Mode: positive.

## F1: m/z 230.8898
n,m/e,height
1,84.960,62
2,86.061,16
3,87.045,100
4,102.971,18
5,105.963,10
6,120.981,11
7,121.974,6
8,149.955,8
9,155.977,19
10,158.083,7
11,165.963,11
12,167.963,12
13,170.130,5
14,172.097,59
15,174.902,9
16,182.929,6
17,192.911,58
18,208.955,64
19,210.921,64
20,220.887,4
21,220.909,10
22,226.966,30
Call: Likely inorganic or metal-containing ion. RT = 50 s

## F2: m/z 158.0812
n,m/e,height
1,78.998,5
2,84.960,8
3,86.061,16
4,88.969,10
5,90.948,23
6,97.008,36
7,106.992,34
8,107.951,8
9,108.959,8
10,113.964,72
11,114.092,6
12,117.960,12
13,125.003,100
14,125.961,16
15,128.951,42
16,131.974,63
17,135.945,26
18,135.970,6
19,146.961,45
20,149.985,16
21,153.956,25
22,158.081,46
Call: Likely inorganic or metal-containing ion. RT = 51 s

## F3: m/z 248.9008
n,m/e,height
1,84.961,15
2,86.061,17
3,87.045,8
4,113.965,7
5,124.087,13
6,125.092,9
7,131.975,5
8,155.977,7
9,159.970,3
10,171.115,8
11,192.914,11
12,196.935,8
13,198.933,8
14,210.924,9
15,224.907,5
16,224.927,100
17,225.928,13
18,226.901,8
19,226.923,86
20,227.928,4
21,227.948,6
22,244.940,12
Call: Likely inorganic or metal-containing ion. RT = 50 s

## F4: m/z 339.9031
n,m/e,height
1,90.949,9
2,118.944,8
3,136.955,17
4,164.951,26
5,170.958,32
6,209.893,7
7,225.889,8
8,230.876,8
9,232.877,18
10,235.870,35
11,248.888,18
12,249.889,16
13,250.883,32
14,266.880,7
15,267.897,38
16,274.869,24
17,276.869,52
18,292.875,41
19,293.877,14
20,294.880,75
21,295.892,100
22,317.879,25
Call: Likely inorganic or metal-containing ion. RT = 51 s

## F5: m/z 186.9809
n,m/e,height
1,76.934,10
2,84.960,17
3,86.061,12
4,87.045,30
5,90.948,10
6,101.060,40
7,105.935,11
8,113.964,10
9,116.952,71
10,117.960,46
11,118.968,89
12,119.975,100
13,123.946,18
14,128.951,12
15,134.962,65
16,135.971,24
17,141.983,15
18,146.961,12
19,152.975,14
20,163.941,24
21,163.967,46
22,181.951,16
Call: Likely inorganic or metal-containing ion. RT = 50 s

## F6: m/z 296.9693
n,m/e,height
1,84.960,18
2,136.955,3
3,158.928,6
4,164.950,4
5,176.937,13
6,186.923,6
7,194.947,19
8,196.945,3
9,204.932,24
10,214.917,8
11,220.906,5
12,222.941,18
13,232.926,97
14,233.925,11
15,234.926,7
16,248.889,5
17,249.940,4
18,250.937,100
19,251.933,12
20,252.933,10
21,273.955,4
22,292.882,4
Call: Likely inorganic or metal-containing ion. RT = 50 s

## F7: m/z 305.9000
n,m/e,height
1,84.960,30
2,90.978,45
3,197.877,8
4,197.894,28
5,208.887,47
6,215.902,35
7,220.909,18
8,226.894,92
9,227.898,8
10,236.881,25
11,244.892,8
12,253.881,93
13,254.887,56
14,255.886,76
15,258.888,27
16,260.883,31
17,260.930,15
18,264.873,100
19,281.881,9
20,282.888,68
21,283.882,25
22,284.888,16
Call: Likely inorganic or metal-containing ion. RT = 50 s

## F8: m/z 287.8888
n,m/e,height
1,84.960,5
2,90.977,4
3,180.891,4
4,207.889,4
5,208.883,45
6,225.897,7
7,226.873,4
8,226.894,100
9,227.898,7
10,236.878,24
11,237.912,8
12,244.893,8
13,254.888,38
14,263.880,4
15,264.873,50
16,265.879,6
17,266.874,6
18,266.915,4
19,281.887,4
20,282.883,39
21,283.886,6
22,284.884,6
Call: Likely inorganic or metal-containing ion. RT = 50 s

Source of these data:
Instrument: Q-Exactive
Run type: blank
Method: Q-Exactive LC-MS/MS
Data set: 3D-Maize I
